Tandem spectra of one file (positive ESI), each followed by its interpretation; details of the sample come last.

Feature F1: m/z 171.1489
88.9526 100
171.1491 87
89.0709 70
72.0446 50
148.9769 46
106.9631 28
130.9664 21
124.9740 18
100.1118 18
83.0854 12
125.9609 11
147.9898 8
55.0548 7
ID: C9H19N2O+; most likely C9H18N2O as [M+H]+. No structure assigned. RT = 6.4 min

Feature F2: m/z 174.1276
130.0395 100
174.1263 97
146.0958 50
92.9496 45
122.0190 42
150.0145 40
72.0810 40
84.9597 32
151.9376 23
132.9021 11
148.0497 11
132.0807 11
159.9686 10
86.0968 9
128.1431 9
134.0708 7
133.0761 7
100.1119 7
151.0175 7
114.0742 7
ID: Tentative composition C12H16N+. This scan alone may not settle the call. RT = 6.4 min

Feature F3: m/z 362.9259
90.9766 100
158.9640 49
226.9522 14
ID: Probably not a sample metabolite as such: salt cluster ion, C5H5O10Na6+. RT = 6.4 min

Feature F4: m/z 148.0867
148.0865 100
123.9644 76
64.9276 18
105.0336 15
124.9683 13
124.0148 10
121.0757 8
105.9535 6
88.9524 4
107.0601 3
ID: Tentative composition C8H10N3+. This scan alone may not settle the call. RT = 6.4 min

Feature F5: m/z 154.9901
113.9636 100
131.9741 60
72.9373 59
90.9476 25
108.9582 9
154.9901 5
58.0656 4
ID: Reads as inorganic or metal-containing ion. RT = 6.4 min

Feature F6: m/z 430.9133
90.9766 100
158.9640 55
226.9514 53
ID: Probably not a sample metabolite as such: salt cluster ion, C6H6O12Na7+. RT = 6.5 min

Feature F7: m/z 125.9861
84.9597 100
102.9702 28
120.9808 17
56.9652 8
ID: Probably not a sample metabolite as such: calcium adduct ion, CaC3H4NO2+. RT = 6.5 min

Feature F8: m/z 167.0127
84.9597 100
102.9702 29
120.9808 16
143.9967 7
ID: Reads as inorganic or metal-containing ion. RT = 6.5 min

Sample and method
Sample: a blank or control run
